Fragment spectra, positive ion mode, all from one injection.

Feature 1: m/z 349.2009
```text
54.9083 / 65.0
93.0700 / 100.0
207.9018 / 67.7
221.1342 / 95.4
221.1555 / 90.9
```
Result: The ion is C20H29O5+. A better scan would help confirm this.

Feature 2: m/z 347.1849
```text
69.0698 / 32.3 "C5H9+"
93.0701 / 100.0 "C7H9+"
95.0489 / 39.8 "C6H7O+"
119.0855 / 33.7 "C9H11+"
163.1125 / 27.8 "C11H15O+ (C9H12O4 lost)"
173.1329 / 29.0 "C13H17+ (C7H10O5 lost)"
300.6832 / 35.8
304.2459 / 37.0
```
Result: Tentative composition C20H27O5+.

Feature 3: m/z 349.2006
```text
69.0700 / 33.5 "C5H9+"
81.0698 / 22.1 "C6H9+"
91.1057 / 19.7
93.0699 / 32.6 "C7H9+"
95.0489 / 26.5 "C6H7O+"
95.0855 / 100.0 "C7H11+"
105.0695 / 21.4 "C8H9+"
107.0853 / 82.1 "C8H11+"
131.0852 / 28.8 "C10H11+"
135.0806 / 45.4 "C9H11O+"
142.8505 / 21.9
145.1010 / 30.6 "C11H13+"
161.0958 / 29.1 "C11H13O+ (C9H16O4 lost)"
163.0762 / 25.1 "C10H11O2+ (C10H18O3 lost)"
191.1968 / 18.9
197.0953 / 22.9
221.1461 / 31.1
```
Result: Likely formula C20H28O5 ([M+H]+, ion C20H29O5+).

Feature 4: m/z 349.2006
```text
95.0851 / 90.1 "C7H11+"
107.0851 / 81.2 "C8H11+"
163.0756 / 95.2 "C10H11O2+ (C10H18O3 lost)"
163.1125 / 83.3 "C11H15O+ (C9H14O4 lost)"
173.1330 / 93.0 "C13H17+ (C7H12O5 lost)"
220.2411 / 100.0
```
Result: Likely formula C20H28O5 ([M+H]+, ion C20H29O5+). A better scan would help confirm this.

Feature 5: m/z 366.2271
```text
65.9168 / 61.4
79.0538 / 64.5 "C6H7+"
91.0546 / 65.5 "C7H7+"
105.0698 / 100.0 "C8H9+"
107.0853 / 82.2 "C8H11+"
131.0858 / 63.1 "C10H11+"
159.0802 / 61.3 "C11H11O+"
199.7672 / 64.9
220.1904 / 70.2 "C11H26NO3+ (C9H6O2 lost)"
288.6832 / 79.8
```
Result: The ion is C20H32NO5+. A better scan would help confirm this.

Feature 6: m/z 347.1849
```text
69.0698 / 71.4 "C5H9+"
81.0698 / 69.1 "C6H9+"
87.9681 / 51.1
95.0849 / 100.0 "C7H11+"
113.0597 / 70.7 "C6H9O2+"
221.1405 / 66.4
267.1740 / 55.4 "C19H23O+ (CH4O4 lost)"
301.3433 / 50.9
```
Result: Tentative composition C20H27O5+.
Ranked candidates for C20H26O5 [M+H]+: 27% 17-hydroxyjolkinolide B, CC1(C)CCCC2(C)C1CCC13OC1C1=C(CO)C(=O)OC14OC4C23 | 73% something else

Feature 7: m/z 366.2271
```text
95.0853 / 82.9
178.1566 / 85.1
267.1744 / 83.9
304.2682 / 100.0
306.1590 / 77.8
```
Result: The ion is C20H32NO5+. A better scan would help confirm this. Some main peaks are unassigned, so the spectrum may be mixed.

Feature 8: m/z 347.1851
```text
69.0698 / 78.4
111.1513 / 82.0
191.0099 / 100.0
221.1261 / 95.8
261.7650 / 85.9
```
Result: Tentative composition C20H27O5+. A better scan would help confirm this. Some main peaks are unassigned, so the spectrum may be mixed.

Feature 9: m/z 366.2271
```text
93.0703 / 98.0 "C7H9+"
95.0849 / 86.3 "C7H11+"
163.1113 / 100.0 "C11H15O+"
221.1373 / 86.2
302.7557 / 84.6
343.0650 / 73.1
```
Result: The ion is C20H32NO5+. A better scan would help confirm this.

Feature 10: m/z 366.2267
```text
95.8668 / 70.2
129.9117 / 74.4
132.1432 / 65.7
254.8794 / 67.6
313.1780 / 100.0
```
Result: The ion is C20H32NO5+. A better scan would help confirm this. Some main peaks are unassigned, so the spectrum may be mixed.

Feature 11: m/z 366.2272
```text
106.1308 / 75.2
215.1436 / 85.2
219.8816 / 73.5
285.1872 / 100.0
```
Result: The ion is C20H32NO5+. A better scan would help confirm this.

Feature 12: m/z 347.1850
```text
58.9535 / 70.8
69.0699 / 72.8 "C5H9+"
131.0849 / 100.0 "C10H11+"
145.1017 / 95.1 "C11H13+"
184.7974 / 86.5
221.1537 / 68.1 "C14H21O2+ (C6H6O3 lost)"
336.1378 / 66.3
```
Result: Tentative composition C20H27O5+.
Ranked candidates for C20H26O5 [M+H]+: 12% C=C1C(OC(=O)C(C)=CC)C2OC2C2(C)CCC3C(C)C(=O)OC3C12 | 3% C=C1C2OC2C(OC(=O)C(C)=CC)C2(C)CCC3C(C)C(=O)OC3C12 | 85% something else

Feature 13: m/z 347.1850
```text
67.0545 / 68.0 "C5H7+"
93.0701 / 100.0 "C7H9+"
105.0698 / 75.8 "C8H9+"
119.0856 / 60.7 "C9H11+"
131.0853 / 72.2 "C10H11+"
135.0805 / 70.3 "C9H11O+"
221.1417 / 67.5
```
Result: Tentative composition C20H27O5+.
Ranked candidates for C20H26O5 [M+H]+: 14% Spongialactone A, COC(=O)C1COC(=O)CC2(C)C1CCC1(C)c3cocc3CCC12 | 86% something else

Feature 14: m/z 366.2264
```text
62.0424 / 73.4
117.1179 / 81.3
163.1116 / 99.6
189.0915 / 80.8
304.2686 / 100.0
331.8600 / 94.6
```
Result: The ion is C20H32NO5+. A better scan would help confirm this. Some main peaks are unassigned, so the spectrum may be mixed.

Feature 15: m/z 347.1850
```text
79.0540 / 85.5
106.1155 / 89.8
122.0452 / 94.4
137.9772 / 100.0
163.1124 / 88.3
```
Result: Tentative composition C20H27O5+. A better scan would help confirm this. Some main peaks are unassigned, so the spectrum may be mixed.
